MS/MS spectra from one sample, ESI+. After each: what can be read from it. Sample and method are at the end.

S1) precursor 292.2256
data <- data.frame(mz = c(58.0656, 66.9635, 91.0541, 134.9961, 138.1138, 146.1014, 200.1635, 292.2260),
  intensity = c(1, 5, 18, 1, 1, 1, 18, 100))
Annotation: C18H30NO2+; most likely C18H30NO2 as [M]+. No structure assigned. Eluted at 12.2 min.
Possible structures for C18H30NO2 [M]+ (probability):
  C[N+](C)(CCCCCCCCC(=O)O)Cc1ccccc1 (in silico) (13%)
  none of these (87%)

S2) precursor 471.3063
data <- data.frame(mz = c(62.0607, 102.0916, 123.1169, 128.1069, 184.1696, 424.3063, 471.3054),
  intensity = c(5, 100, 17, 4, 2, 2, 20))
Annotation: Tentative composition C24H43N2O7+. Eluted at 14.5 min.

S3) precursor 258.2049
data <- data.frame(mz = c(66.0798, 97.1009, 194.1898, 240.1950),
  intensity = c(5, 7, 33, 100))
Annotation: Neutral losses: H2O to 240.1950, CH2O2 + H2O to 194.1898. C14H28NO3+; most likely C14H27NO3 as [M+H]+. No structure assigned. Eluted at 15.2 min.

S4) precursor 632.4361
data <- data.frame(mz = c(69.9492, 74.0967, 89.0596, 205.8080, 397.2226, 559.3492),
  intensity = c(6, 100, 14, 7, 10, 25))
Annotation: Low-mass fragments fit 89.0596 C4H9O2+, 74.0967 C4H12N+. Formula: undetermined. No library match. Eluted at 15.7 min.

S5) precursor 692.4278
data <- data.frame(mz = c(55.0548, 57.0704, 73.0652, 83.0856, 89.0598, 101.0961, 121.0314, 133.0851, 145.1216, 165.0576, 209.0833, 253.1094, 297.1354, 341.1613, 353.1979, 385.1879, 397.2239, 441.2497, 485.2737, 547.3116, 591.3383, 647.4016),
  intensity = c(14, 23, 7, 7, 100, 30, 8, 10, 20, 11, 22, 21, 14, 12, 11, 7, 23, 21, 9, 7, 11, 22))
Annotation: Low-mass fragments fit 101.0961 C6H13O+, 89.0598 C4H9O2+, 57.0704 C4H9+. Formula: undetermined. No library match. Eluted at 15.7 min.

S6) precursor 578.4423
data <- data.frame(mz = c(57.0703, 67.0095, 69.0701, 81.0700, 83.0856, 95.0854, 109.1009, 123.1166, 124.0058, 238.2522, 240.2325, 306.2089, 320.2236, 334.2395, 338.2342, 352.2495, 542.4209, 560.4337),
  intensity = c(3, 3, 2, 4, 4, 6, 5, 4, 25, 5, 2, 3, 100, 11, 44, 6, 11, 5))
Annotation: C31H64NO6S+; most likely C31H63NO6S as [M+H]+. No structure assigned. Eluted at 16.3 min.

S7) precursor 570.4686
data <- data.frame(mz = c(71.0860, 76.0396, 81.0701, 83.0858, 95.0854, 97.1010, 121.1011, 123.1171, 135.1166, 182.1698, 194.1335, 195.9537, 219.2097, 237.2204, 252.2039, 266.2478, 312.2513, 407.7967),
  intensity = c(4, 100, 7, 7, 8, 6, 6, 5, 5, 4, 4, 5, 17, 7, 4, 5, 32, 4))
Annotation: C33H64NO6+; most likely C33H63NO6 as [M+H]+. No structure assigned. Eluted at 17.2 min.
Possible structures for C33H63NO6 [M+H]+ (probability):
  CC(C)CCCCCCCCCCC(CC(=O)NCC(=O)O)OC(=O)CC(O)CCCCCCCCCC(C)C (in silico) (20%)
  none of these (80%)

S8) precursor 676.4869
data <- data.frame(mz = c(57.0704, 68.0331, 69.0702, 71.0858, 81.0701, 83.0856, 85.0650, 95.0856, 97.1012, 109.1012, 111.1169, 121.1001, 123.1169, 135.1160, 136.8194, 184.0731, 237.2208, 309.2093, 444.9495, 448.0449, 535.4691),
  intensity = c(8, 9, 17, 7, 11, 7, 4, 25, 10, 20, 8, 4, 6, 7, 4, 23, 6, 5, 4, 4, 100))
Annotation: Neutral losses: C2H8NO4P to 535.4691. The ion is C36H71NO8P+. Eluted at 17.8 min.

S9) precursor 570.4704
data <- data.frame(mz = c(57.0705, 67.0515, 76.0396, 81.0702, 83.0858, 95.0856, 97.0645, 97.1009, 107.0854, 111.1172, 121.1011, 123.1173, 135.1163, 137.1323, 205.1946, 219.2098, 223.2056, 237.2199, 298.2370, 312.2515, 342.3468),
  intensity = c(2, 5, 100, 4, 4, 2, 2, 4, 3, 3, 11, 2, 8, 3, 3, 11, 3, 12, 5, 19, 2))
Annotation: C33H64NO6+; most likely C33H63NO6 as [M+H]+. No structure assigned. Likely class: Carboxylic acids and derivatives. Eluted at 18.1 min.

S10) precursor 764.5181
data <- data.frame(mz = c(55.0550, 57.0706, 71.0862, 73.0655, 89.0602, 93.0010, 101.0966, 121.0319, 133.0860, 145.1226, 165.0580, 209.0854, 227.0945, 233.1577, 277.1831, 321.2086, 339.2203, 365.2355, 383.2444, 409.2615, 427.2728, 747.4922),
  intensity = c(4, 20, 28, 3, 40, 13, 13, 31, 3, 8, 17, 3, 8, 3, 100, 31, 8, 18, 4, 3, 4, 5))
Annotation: Tentatively the lipid PE 36:3 (C41H76NO8P, [M+Na]+). Another ion of the same compound would help confirm this. Eluted at 18.7 min.

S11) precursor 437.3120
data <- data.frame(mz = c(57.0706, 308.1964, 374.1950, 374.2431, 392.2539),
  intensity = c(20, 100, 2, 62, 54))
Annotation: Tentative composition C23H41N4O4+. Eluted at 18.9 min.

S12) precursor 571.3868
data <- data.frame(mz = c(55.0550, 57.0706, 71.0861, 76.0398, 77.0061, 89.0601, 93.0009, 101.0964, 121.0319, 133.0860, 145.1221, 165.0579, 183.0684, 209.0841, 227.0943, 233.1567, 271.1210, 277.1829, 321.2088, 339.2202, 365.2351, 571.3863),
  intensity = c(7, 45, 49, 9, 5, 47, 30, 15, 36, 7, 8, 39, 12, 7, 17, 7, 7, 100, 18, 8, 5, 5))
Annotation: Tentative composition C28H59O9S+. Another ion of the same compound would help confirm this. Eluted at 19.3 min.

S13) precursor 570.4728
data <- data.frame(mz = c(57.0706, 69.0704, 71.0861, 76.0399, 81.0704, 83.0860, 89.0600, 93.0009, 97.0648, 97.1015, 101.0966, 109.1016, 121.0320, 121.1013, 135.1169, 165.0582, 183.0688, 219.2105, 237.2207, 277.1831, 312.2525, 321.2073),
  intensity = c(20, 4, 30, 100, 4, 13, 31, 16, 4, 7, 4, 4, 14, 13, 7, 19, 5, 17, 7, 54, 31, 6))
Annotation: Low-mass fragments fit 121.1013 C9H13+, 89.0600 C4H9O2+, 83.0860 C6H11+. Formula: undetermined. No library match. Eluted at 19.3 min.

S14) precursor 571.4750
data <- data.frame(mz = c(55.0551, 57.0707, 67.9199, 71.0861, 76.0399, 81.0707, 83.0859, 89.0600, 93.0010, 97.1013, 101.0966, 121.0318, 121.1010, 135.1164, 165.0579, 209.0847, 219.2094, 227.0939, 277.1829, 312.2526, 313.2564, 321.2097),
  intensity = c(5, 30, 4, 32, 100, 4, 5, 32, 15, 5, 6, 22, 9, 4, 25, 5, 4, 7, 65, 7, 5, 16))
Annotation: Low-mass fragments fit 121.1010 C9H13+, 101.0966 C6H13O+, 89.0600 C4H9O2+. Formula: undetermined. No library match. Eluted at 19.5 min.

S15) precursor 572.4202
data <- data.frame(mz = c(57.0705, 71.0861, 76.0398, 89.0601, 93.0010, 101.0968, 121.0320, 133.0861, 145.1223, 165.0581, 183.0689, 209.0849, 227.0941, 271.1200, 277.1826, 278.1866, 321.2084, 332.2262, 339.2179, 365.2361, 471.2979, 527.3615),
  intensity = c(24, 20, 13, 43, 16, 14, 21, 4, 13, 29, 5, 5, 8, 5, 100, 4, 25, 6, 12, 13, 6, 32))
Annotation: Low-mass fragments fit 145.1223 C8H17O2+, 89.0601 C4H9O2+, 71.0861 C5H11+. Formula: undetermined. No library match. Eluted at 19.6 min.

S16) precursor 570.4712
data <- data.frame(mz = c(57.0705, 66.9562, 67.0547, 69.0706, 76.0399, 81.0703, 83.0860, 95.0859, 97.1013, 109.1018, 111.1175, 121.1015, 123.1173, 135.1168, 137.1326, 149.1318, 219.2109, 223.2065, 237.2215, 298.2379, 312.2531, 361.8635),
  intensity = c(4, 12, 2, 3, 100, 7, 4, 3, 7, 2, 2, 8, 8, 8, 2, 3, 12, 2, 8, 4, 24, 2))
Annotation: C33H64NO6+; most likely C33H63NO6 as [M+H]+. No structure assigned. Likely class: Carboxylic acids and derivatives. Eluted at 19.7 min.

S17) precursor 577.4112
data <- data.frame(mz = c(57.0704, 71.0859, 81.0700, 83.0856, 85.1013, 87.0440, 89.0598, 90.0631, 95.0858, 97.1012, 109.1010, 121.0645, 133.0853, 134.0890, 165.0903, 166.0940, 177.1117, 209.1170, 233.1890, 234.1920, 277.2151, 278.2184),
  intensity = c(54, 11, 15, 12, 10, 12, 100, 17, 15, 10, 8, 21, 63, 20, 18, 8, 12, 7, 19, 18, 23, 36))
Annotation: C30H58NO9+; most likely C30H54O9 as [M+NH4]+. No structure assigned. What was isolated is the M+1 isotope of that ion. Eluted at 20.2 min.

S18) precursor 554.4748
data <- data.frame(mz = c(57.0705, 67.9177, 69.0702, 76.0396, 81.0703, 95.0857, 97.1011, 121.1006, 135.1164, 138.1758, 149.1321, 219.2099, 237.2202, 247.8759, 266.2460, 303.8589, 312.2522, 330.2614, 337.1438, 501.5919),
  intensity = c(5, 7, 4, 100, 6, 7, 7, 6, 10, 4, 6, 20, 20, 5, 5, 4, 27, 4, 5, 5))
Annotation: [M+H]+ of C33H63NO5; a weak lead is CC(C)CCCCCCCCCCCC(=O)OC(CCCCCCCCCCC(C)C)CC(=O)NCC(=O)O or something close to it. Eluted at 20.5 min.
Possible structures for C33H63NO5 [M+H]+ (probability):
  CC(C)CCCCCCCCCCCC(=O)OC(CCCCCCCCCCC(C)C)CC(=O)NCC(=O)O (9%)
  Topostin B-553, CCCCCCCCCCCCCC(CC(=O)NCC(=O)O)OC(=O)CCCCCCCCCCCC(C)C (9%)
  none of these (82%)

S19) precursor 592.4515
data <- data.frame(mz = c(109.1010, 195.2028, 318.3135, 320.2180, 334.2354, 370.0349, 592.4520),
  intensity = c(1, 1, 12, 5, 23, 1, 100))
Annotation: C33H63NNaO6+; most likely C33H63NO6 as [M+Na]+. No structure assigned. Another ion of the same compound would help confirm this. Eluted at 20.5 min.

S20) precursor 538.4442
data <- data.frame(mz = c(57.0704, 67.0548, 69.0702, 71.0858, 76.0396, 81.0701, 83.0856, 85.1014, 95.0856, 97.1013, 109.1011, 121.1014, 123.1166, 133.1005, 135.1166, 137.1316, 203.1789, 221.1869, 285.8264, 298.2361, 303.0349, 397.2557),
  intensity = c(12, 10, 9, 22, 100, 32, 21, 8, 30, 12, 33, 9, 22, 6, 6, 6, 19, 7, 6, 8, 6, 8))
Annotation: C32H60NO5+; most likely C32H59NO5 as [M+H]+. No structure assigned. Eluted at 20.7 min.
Possible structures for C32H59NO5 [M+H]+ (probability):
  CCCCCC=CC(CCCCCCC(=O)NCC(=O)O)OC(=O)CCCCCCCCCCCCCC (24%)
  CC(C)CCCCCCCC=CCCC(=O)OC(CCCCCCCCCC(C)C)CC(=O)NCC(=O)O (in silico) (5%)
  none of these (71%)

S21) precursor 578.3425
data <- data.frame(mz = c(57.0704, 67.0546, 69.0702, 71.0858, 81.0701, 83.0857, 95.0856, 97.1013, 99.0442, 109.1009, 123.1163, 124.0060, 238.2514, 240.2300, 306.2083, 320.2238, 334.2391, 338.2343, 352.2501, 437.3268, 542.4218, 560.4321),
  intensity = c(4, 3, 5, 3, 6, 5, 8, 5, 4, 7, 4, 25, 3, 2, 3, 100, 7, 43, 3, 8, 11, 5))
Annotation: The ion is C28H53NO9P+. This scan alone may not settle the call. Eluted at 20.9 min.

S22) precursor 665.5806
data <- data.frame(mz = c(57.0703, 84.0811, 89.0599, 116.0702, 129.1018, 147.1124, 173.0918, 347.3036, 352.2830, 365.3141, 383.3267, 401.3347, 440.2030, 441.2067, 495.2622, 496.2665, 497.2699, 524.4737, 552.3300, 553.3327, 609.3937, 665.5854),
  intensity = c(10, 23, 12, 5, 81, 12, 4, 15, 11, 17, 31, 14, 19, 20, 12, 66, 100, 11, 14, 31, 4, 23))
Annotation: The ion is C40H77N2O5+. This scan alone may not settle the call. Much of the strong signal is not assigned to this ion. Eluted at 21.1 min.

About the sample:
Source: Vibrio lentus
Acquired on: Q Exactive Plus
Preparation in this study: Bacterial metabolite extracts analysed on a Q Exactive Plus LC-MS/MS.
Setting: Wadden Sea isolate
Material: bacterial metabolite extract
Study: microbeMASST submission MPI Bremen
Accession: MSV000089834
